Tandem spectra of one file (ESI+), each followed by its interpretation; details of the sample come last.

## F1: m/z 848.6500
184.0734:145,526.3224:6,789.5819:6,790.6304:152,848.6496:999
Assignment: Tentative composition C50H91NO7P+. This scan alone may not settle the call. It comes off at 459 s.

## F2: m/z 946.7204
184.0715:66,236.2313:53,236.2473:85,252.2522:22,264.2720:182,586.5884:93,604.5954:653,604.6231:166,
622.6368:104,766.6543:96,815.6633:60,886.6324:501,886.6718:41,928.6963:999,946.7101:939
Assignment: Ion formula C52H100NO13+; adduct and structure open. This scan alone may not settle the call. It comes off at 459 s.

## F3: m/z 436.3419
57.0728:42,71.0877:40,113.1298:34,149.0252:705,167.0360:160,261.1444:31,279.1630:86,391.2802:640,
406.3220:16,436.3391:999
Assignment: Tentative composition C26H46NO4+. This scan alone may not settle the call. It comes off at 468 s.

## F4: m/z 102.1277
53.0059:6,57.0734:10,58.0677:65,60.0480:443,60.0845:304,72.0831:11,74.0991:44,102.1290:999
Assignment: Tentative composition C6H16N+. It comes off at 470 s.

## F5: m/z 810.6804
184.0729:196 <C9H12O4+•>,252.2702:14,264.2689:193 <C18H34N+>,282.2802:19,600.6042:19,612.6046:117,614.6211:20,627.5905:37,
630.6179:443 <C42H80NO2+>,648.6240:51,669.6048:14,751.5797:88,792.6681:999 <C48H90NO7+ (loss of H2O)>,808.0746:12
Assignment: Tentatively the lipid HexCer 42:2;O2 (C48H91NO8, [M+H]+). It comes off at 474 s.

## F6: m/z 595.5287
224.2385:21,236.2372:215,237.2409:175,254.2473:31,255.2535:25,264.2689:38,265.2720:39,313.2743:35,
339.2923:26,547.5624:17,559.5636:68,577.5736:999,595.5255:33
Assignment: Tentative composition C37H71O5+. Much of the strong signal is not assigned to this ion. It comes off at 478 s.

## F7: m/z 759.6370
184.0733:999 <C5H15NO4P+>,185.0759:114,600.6075:280 <C41H78NO+>,618.6166:909 <C41H80NO2+>,741.6224:142 <C43H86N2O5P+ (loss of H2O)>
Assignment: Tentative composition C43H88N2O6P+. It comes off at 480 s.

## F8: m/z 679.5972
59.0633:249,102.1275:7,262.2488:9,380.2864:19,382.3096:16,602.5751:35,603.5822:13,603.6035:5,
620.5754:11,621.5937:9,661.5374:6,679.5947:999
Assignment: Tentative composition C41H79N2O5+. This ion alone may not settle the call. It comes off at 482 s.

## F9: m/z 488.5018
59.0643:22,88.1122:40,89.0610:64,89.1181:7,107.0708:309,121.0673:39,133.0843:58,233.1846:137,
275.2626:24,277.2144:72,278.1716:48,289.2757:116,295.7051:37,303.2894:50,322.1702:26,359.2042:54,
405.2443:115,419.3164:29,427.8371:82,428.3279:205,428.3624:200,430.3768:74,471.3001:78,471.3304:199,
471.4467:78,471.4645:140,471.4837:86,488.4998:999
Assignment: By mass alone: 107.0708 C4H11O3+, 88.1122 C5H14N+. It comes off at 483 s.

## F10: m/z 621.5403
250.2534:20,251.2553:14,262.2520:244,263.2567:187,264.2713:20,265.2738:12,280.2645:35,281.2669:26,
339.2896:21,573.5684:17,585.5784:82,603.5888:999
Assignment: Tentative composition C39H73O5+. Much of the strong signal is not assigned to this ion. It comes off at 484 s.

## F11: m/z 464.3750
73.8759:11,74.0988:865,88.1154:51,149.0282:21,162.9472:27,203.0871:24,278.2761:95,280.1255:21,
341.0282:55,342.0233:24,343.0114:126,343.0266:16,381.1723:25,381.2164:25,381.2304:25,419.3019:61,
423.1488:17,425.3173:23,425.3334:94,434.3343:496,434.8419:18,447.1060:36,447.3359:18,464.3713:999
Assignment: Tentative composition C28H50NO4+. This scan alone may not settle the call. It comes off at 496 s.

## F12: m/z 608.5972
88.1157:15,222.2206:15,224.2357:41,236.2371:380 <C16H30N+>,250.2533:44 <C17H32N+>,254.2502:54,264.2697:27,282.2798:14,
354.3724:24,534.5024:12,534.5314:11,560.5716:13,560.5853:11,572.5529:16,572.5784:61 <C39H74NO+ (loss of 2 H2O)>,573.5223:18,
590.5859:999 <C39H76NO2+ (loss of H2O)>,591.6110:15,608.5984:350 <precursor>
Assignment: Tentatively the lipid Cer 39:1;O2 (C39H77NO3, [M+H]+). It comes off at 496 s.

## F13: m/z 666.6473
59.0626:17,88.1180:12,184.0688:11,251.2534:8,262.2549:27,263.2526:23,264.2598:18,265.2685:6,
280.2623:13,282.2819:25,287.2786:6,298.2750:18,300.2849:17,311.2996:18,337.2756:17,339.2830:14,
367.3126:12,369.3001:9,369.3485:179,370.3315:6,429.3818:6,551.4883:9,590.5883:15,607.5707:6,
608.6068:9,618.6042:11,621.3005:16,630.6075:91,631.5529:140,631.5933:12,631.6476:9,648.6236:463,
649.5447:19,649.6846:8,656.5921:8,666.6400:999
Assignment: Likely inorganic or metal-containing ion. This scan alone may not settle the call. It comes off at 497 s.

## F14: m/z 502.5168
71.0869:26,88.1137:54,89.0589:138,100.1118:31,107.0701:238 <C4H11O3+>,107.0798:32,107.0964:43,111.0928:22,
222.1616:93,289.2723:142 <C17H37O3+>,303.2850:36,303.2939:123,359.1984:30,485.3453:46,485.4926:187 <C31H65O3+ (loss of NH3)>,502.5206:999 <precursor>
Assignment: Tentative composition C31H68NO3+. It comes off at 498 s.
Ranked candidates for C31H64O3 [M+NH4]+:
CCCCCCCCCCCCCCOCCOCCOCCCCCCCCCCCCC (in silico) 0.11
not listed 0.89

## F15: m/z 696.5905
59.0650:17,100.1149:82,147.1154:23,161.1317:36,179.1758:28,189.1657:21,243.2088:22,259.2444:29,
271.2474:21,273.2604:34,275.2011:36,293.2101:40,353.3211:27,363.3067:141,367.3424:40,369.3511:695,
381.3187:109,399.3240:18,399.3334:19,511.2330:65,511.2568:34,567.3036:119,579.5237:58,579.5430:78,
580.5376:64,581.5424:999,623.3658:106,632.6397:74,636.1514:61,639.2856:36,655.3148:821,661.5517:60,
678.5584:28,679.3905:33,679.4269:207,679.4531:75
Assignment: Tentative composition C45H78NO4+. This scan alone may not settle the call. It comes off at 499 s.

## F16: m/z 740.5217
155.1066:18,239.2336:14,282.2781:354 <C18H36NO+>,283.2786:12,361.2734:232 <C23H37O3+>,369.3570:26,453.3517:23,467.3708:999 <C28H51O5+>,
551.5017:403 <C35H67O4+>,557.5313:11,599.4902:22,599.5264:14,641.6092:12,653.3022:26,653.3254:16,681.4753:15,
722.5032:29,722.5713:11,740.5157:354 <precursor>
Assignment: [M+H]+ of C41H74NO8P; a weak lead is CCC=CCC=CCC=CCC=CCCCCCCC(=O)OCC(O)COP(=O)(O)OCCNC(=O)CCCCCCCCCCCCCCC or something close to it. Likely class: Glycerophospholipids. It comes off at 499 s.
Ranked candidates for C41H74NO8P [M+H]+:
CCC=CCC=CCC=CCC=CCCCCCCC(=O)OCC(O)COP(=O)(O)OCCNC(=O)CCCCCCCCCCCCCCC 0.51
not listed 0.49

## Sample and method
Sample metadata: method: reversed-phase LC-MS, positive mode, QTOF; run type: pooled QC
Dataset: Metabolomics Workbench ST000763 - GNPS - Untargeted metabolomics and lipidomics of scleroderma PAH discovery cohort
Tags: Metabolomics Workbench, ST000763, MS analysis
